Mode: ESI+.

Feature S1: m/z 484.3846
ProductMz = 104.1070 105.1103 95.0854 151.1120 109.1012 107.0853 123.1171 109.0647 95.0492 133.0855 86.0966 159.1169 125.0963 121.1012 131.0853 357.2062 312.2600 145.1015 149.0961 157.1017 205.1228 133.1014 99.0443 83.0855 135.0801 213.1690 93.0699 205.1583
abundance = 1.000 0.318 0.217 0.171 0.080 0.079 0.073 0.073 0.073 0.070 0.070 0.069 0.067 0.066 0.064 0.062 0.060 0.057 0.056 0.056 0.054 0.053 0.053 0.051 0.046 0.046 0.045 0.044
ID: Ion formula C24H54NO8+; adduct and structure open. Class: Organooxygen compounds. A better scan would help confirm this. Estimated probability 0.96. Eluted at 10.4 min.
Assigned peaks: 205.1583 = C14H21O+; 205.1228 = C13H17O2+; 159.1169 = C12H15+; 157.1017 = C12H13+; 151.1120 = C10H15O+; 149.0961 = C10H13O+; 145.1015 = C11H13+; 135.0801 = C9H11O+; 133.1014 = C10H13+; 133.0855 = C6H13O3+; 131.0853 = C10H11+; 125.0963 = C8H13O+; 123.1171 = C9H15+; 121.1012 = C9H13+; 109.1012 = C8H13+; 109.0647 = C7H9O+; 107.0853 = C8H11+; 99.0443 = C5H7O2+; 95.0854 = C7H11+; 95.0492 = C6H7O+; 93.0699 = C7H9+; 83.0855 = C6H11+

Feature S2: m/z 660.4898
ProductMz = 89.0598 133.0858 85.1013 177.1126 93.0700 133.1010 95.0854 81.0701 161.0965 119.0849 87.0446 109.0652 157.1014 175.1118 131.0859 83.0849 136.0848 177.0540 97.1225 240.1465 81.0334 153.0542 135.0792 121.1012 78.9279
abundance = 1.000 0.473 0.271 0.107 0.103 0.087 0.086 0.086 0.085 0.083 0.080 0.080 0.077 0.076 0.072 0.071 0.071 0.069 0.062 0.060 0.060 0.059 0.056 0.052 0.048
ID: [M+NH4]+ of C32H66O12; a weak lead is CCCCCCCCCCOCCOCCOCCOCCOCCOCCOCCOCCOCCOCCOCCO or something close to it. Class: Organooxygen compounds. Estimated probability 0.51. Eluted at 10.3 min.
Assigned peaks: 177.1126 = C8H17O4+; 177.0540 = C10H9O3+; 175.1118 = C12H15O+; 161.0965 = C11H13O+; 157.1014 = C12H13+; 153.0542 = C8H9O3+; 133.1010 = C10H13+; 133.0858 = C6H13O3+; 131.0859 = C10H11+; 121.1012 = C9H13+; 119.0849 = C9H11+; 109.0652 = C7H9O+; 95.0854 = C7H11+; 93.0700 = C7H9+; 89.0598 = C4H9O2+; 87.0446 = C4H7O2+; 85.1013 = C6H13+; 83.0849 = C6H11+; 81.0701 = C6H9+; 81.0334 = C5H5O+
Ranked candidates for C32H66O12 [M+NH4]+: 0.37 CCCCCCCCCCOCCOCCOCCOCCOCCOCCOCCOCCOCCOCCOCCO; 0.63 other

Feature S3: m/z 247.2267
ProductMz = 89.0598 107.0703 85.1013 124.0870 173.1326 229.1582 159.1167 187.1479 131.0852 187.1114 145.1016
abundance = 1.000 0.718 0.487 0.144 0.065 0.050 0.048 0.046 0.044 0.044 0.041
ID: [M+H]+ of C14H30O3; a weak lead is 2-(2-decoxyethoxy)ethanol, CCCCCCCCCCOCCOCCO or something close to it. Estimated probability 0.59. Eluted at 10.4 min.
Assigned peaks: 107.0703 = C4H11O3+; 85.1013 = C6H13+
Ranked candidates for C14H30O3 [M+H]+: 0.59 2-(2-decoxyethoxy)ethanol, CCCCCCCCCCOCCOCCO; 0.05 2-[2-(8-methylnonoxy)ethoxy]ethanol, CC(C)CCCCCCCOCCOCCO; 0.36 other

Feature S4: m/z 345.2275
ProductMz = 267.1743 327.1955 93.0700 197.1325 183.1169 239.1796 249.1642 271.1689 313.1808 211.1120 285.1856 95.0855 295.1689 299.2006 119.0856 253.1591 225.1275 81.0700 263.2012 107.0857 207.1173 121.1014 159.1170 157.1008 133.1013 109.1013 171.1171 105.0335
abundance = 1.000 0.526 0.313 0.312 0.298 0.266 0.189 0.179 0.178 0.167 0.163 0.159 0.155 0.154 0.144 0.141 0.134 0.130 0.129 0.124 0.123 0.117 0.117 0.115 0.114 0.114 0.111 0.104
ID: Ion formula C18H33O6+; adduct and structure open. A better scan would help confirm this. Eluted at 10.5 min.

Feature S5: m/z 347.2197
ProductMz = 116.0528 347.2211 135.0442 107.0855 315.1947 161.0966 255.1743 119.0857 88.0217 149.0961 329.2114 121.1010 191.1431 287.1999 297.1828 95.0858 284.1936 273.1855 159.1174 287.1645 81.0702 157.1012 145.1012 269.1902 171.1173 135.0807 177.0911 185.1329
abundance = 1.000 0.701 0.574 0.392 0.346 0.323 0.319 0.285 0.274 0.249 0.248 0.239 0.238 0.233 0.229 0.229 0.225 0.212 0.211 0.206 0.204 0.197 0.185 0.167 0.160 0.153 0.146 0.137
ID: Ion formula probably C21H31O4+. Estimated probability 0.76. Eluted at 10.5 min.
Assigned peaks: 347.2211 = precursor; 329.2114 = C21H29O3+; 315.1947 = C20H27O3+; 287.1999 = C19H27O2+; 287.1645 = C18H23O3+; 273.1855 = C18H25O2+; 269.1902 = C19H25O+; 255.1743 = C18H23O+; 191.1431 = C13H19O+; 185.1329 = C14H17+; 177.0911 = C11H13O2+; 171.1173 = C13H15+; 161.0966 = C11H13O+; 159.1174 = C12H15+; 157.1012 = C12H13+; 149.0961 = C10H13O+; 145.1012 = C11H13+; 135.0807 = C9H11O+; 135.0442 = C8H7O2+; 121.1010 = C9H13+; 119.0857 = C9H11+; 107.0855 = C8H11+; 95.0858 = C7H11+; 81.0702 = C6H9+

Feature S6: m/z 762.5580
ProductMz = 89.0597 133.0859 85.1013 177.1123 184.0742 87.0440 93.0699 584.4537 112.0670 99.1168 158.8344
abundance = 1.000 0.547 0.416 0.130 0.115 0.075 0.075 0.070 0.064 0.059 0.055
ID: Ion formula probably C37H80NO14+. Class: Organooxygen compounds. Estimated probability 0.60. Eluted at 10.5 min.
Assigned peaks: 177.1123 = C8H17O4+; 133.0859 = C6H13O3+; 99.1168 = C7H15+; 93.0699 = C7H9+; 89.0597 = C4H9O2+; 87.0440 = C4H7O2+; 85.1013 = C6H13+
Ranked candidates for C37H76O14 [M+NH4]+: 0.12 CCCCCCCCCCOCC(C)OCCOCCOCCOCCOCCOCCOCCOCCOCCOCCOCCOCCO (in silico); 0.03 CCCCCCCCCCCOCCOCCOCCOCCOCCOCCOCCOCCOCCOCCOCCOCCOCCO; 0.85 other

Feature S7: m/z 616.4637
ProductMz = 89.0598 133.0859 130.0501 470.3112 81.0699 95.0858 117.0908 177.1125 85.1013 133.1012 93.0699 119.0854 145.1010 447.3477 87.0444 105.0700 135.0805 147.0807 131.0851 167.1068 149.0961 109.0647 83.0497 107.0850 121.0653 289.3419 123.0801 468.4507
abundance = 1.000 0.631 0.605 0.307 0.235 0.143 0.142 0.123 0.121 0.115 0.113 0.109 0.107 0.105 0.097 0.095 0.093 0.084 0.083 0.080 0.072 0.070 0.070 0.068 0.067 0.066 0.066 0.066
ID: Ion formula probably C30H66NO11+. Estimated probability 0.74. Eluted at 10.3 min.
Assigned peaks: 177.1125 = C8H17O4+; 167.1068 = C10H15O2+; 149.0961 = C10H13O+; 147.0807 = C10H11O+; 145.1010 = C11H13+; 135.0805 = C9H11O+; 133.1012 = C10H13+; 133.0859 = C6H13O3+; 131.0851 = C10H11+; 123.0801 = C8H11O+; 121.0653 = C8H9O+; 119.0854 = C9H11+; 117.0908 = C6H13O2+; 109.0647 = C7H9O+; 107.0850 = C8H11+; 105.0700 = C8H9+; 95.0858 = C7H11+; 93.0699 = C7H9+; 89.0598 = C4H9O2+; 87.0444 = C4H7O2+; 85.1013 = C6H13+; 83.0497 = C5H7O+; 81.0699 = C6H9+

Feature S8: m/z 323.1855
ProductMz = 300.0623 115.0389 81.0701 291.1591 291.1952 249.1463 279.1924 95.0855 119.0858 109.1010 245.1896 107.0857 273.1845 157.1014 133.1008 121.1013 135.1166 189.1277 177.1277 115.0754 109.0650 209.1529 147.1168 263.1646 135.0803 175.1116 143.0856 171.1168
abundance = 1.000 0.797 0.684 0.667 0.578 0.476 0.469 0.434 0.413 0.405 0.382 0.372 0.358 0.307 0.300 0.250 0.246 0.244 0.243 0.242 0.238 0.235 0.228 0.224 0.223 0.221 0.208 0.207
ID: Ion formula probably C18H27O5+. Estimated probability 0.52. Eluted at 10.5 min.
Assigned peaks: 291.1591 = C17H23O4+; 263.1646 = C16H23O3+; 245.1896 = C17H25O+; 209.1529 = C13H21O2+; 189.1277 = C13H17O+; 177.1277 = C12H17O+; 175.1116 = C12H15O+; 171.1168 = C13H15+; 157.1014 = C12H13+; 147.1168 = C11H15+; 143.0856 = C11H11+; 135.1166 = C10H15+; 135.0803 = C9H11O+; 133.1008 = C10H13+; 121.1013 = C9H13+; 119.0858 = C9H11+; 115.0754 = C6H11O2+; 115.0389 = C5H7O3+; 109.1010 = C8H13+; 109.0650 = C7H9O+; 107.0857 = C8H11+; 95.0855 = C7H11+; 81.0701 = C6H9+

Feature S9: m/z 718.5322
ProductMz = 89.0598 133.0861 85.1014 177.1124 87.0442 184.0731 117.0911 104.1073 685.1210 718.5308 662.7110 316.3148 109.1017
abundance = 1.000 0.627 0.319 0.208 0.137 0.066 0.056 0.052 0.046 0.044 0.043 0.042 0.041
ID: [M+NH4]+ of C35H72O13; a weak lead is CCCCCCCCCCCOCCOCCOCCOCCOCCOCCOCCOCCOCCOCCOCCOCCO or something close to it. Class: Organooxygen compounds. Estimated probability 0.65. Eluted at 10.5 min.
Assigned peaks: 718.5308 = precursor; 177.1124 = C8H17O4+; 133.0861 = C6H13O3+; 117.0911 = C6H13O2+; 109.1017 = C8H13+; 89.0598 = C4H9O2+; 87.0442 = C4H7O2+; 85.1014 = C6H13+
Ranked candidates for C35H72O13 [M+NH4]+: 0.65 CCCCCCCCCCCOCCOCCOCCOCCOCCOCCOCCOCCOCCOCCOCCOCCO; 0.35 other

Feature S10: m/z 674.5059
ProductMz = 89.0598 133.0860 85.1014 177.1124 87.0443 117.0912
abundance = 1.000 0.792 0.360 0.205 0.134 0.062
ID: [M+NH4]+ of C33H68O12; a weak lead is CCCCCCCCCCCOCCOCCOCCOCCOCCOCCOCCOCCOCCOCCOCCO or something close to it. Class: Organooxygen compounds. Estimated probability 0.59. Eluted at 10.5 min.
Assigned peaks: 177.1124 = C8H17O4+; 133.0860 = C6H13O3+; 117.0912 = C6H13O2+; 89.0598 = C4H9O2+; 87.0443 = C4H7O2+; 85.1014 = C6H13+
Ranked candidates for C33H68O12 [M+NH4]+: 0.59 CCCCCCCCCCCOCCOCCOCCOCCOCCOCCOCCOCCOCCOCCOCCO; 0.41 other

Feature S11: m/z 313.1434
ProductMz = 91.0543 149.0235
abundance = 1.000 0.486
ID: Likely Benzyl butyl phthalate, CCCCOC(=O)c1ccccc1C(=O)OCc1ccccc1 or a close isomer (C19H20O4, [M+H]+). Estimated probability 0.86. Eluted at 10.5 min.
Assigned peaks: 149.0235 = C8H5O3+; 91.0543 = C7H7+
Ranked candidates for C19H20O4 [M+H]+: 0.86 Benzyl butyl phthalate, CCCCOC(=O)c1ccccc1C(=O)OCc1ccccc1; 0.14 other

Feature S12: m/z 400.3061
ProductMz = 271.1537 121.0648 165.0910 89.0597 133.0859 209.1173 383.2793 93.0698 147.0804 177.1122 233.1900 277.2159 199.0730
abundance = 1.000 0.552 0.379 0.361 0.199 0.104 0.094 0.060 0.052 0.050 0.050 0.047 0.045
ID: Likely Triton X-45(n=4), CC(C)(C)CC(C)(C)c1ccc(OCCOCCOCCOCCO)cc1 (C22H38O5, [M+NH4]+). Estimated probability 0.79. Eluted at 10.4 min.
Assigned peaks: 383.2793 = C22H39O5+; 271.1537 = C14H23O5+ (*c1ccc(OCCOCCOCCOCCO)cc1); 209.1173 = C12H17O3+; 165.0910 = C10H13O2+; 147.0804 = C10H11O+; 121.0648 = C8H9O+; 93.0698 = C7H9+
Ranked candidates for C22H38O5 [M+NH4]+: 0.79 Triton X-45(n=4), CC(C)(C)CC(C)(C)c1ccc(OCCOCCOCCOCCO)cc1; 0.21 other

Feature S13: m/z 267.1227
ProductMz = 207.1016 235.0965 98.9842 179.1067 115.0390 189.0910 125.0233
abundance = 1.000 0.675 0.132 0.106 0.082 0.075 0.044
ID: Ion C14H19O5+, likely [M+H]+ of C14H18O5; structure open. Estimated probability 0.87. Eluted at 10.3 min.
Assigned peaks: 235.0965 = C13H15O4+; 207.1016 = C12H15O3+; 189.0910 = C12H13O2+; 179.1067 = C11H15O2+; 125.0233 = C6H5O3+; 115.0390 = C5H7O3+

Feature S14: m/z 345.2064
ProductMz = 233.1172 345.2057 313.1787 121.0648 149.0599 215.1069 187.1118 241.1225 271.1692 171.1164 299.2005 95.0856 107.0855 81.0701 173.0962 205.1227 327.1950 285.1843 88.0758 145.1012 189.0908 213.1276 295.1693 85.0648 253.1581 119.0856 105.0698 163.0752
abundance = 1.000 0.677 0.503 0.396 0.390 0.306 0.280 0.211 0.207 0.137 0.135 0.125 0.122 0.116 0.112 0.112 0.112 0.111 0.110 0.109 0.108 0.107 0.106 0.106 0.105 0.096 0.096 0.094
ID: Ion formula C21H29O4+; adduct and structure open. A better scan would help confirm this. Estimated probability 0.98. Eluted at 10.3 min.
Assigned peaks: 345.2057 = precursor; 327.1950 = C21H27O3+; 313.1787 = C20H25O3+; 299.2005 = C20H27O2+; 295.1693 = C20H23O2+; 285.1843 = C19H25O2+; 271.1692 = C18H23O2+; 253.1581 = C18H21O+; 241.1225 = C16H17O2+; 233.1172 = C14H17O3+; 215.1069 = C14H15O2+; 213.1276 = C15H17O+; 205.1227 = C13H17O2+; 189.0908 = C12H13O2+; 187.1118 = C13H15O+; 173.0962 = C12H13O+; 171.1164 = C13H15+; 163.0752 = C10H11O2+; 149.0599 = C9H9O2+; 145.1012 = C11H13+; 121.0648 = C8H9O+; 119.0856 = C9H11+; 107.0855 = C8H11+; 105.0698 = C8H9+; 95.0856 = C7H11+; 85.0648 = C5H9O+; 81.0701 = C6H9+

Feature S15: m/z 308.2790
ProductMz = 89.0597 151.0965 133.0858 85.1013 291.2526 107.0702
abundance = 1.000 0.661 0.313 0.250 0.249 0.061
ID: [M+NH4]+ of C16H34O4; a weak lead is 2-[2-(2-decoxyethoxy)ethoxy]ethanol, CCCCCCCCCCOCCOCCOCCO or something close to it. Estimated probability 0.56. Eluted at 10.4 min.
Assigned peaks: 291.2526 = C16H35O4+; 151.0965 = C6H15O4+; 107.0702 = C4H11O3+; 85.1013 = C6H13+
Ranked candidates for C16H34O4 [M+NH4]+: 0.56 2-[2-(2-decoxyethoxy)ethoxy]ethanol, CCCCCCCCCCOCCOCCOCCO; 0.11 2-[2-[2-(8-methylnonoxy)ethoxy]ethoxy]ethanol, CC(C)CCCCCCCOCCOCCOCCO; 0.33 other

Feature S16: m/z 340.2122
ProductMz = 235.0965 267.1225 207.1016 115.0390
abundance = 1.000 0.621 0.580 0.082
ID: Ion formula probably C18H30NO5+. Estimated probability 0.51. Eluted at 10.3 min.
Assigned peaks: 267.1225 = C14H19O5+; 207.1016 = C12H15O3+; 115.0390 = C5H7O3+

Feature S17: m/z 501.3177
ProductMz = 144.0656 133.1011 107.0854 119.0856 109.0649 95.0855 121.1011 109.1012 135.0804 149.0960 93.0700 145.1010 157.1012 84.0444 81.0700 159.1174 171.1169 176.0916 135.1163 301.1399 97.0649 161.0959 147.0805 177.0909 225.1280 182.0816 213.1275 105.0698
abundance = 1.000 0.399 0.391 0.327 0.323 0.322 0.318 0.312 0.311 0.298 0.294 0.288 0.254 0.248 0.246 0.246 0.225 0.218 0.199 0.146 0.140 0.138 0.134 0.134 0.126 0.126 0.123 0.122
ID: Ion C25H45N2O8+, likely [M+H]+ of C25H44N2O8; structure open. A better scan would help confirm this. Estimated probability 0.92. Eluted at 10.3 min.
Assigned peaks: 301.1399 = C13H21N2O6+; 225.1280 = C16H17O+; 213.1275 = C15H17O+; 182.0816 = C9H12NO3+; 177.0909 = C11H13O2+; 176.0916 = C7H14NO4+; 171.1169 = C13H15+; 161.0959 = C11H13O+; 159.1174 = C12H15+; 157.1012 = C12H13+; 149.0960 = C10H13O+; 147.0805 = C10H11O+; 145.1010 = C11H13+; 144.0656 = C6H10NO3+; 135.1163 = C10H15+; 135.0804 = C9H11O+; 133.1011 = C10H13+; 121.1011 = C9H13+; 119.0856 = C9H11+; 109.1012 = C8H13+; 109.0649 = C7H9O+; 107.0854 = C8H11+; 105.0698 = C8H9+; 97.0649 = C6H9O+; 95.0855 = C7H11+; 93.0700 = C7H9+; 84.0444 = C4H6NO+; 81.0700 = C6H9+
Ranked candidates for C25H44N2O8 [M+H]+: 0.15 CCCCCCCCCCCC(=O)NC(CCC(=O)NC(CCC(=O)OC)C(=O)OC)C(=O)OC (in silico); 0.85 other

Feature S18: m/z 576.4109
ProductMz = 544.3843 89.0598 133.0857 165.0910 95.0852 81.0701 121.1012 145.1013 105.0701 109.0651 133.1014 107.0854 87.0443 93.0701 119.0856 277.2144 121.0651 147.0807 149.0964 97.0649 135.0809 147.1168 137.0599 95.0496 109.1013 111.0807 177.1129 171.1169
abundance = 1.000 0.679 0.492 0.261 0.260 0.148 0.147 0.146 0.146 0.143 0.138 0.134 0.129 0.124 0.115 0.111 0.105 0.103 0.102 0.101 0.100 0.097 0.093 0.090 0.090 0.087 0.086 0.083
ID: Ion formula probably C30H58NO9+. Estimated probability 0.50. Eluted at 10.4 min.
Assigned peaks: 544.3843 = C29H54NO8+; 177.1129 = C8H17O4+; 171.1169 = C13H15+; 165.0910 = C10H13O2+; 149.0964 = C10H13O+; 147.1168 = C11H15+; 147.0807 = C10H11O+; 145.1013 = C11H13+; 137.0599 = C8H9O2+; 135.0809 = C9H11O+; 133.1014 = C10H13+; 133.0857 = C6H13O3+; 121.1012 = C9H13+; 121.0651 = C8H9O+; 119.0856 = C9H11+; 111.0807 = C7H11O+; 109.1013 = C8H13+; 109.0651 = C7H9O+; 107.0854 = C8H11+; 105.0701 = C8H9+; 97.0649 = C6H9O+; 95.0852 = C7H11+; 95.0496 = C6H7O+; 93.0701 = C7H9+; 89.0598 = C4H9O2+; 87.0443 = C4H7O2+; 81.0701 = C6H9+

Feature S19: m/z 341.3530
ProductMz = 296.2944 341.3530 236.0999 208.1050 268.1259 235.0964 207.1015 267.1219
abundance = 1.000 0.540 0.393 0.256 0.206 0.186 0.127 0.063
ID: [M+H]+ of C21H44N2O; a weak lead is N-[3-(dimethylamino)propyl]hexadecanamide, CCCCCCCCCCCCCCCC(=O)NCCCN(C)C or something close to it. Eluted at 10.3 min.

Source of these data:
Source given for the study: environmental samples
MS platform: Q Exactive
Method: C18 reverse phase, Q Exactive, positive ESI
Extract: solid phase extraction (PPL), methanol
Material: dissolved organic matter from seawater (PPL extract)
Project: Lab ETNP 2017 and 2018
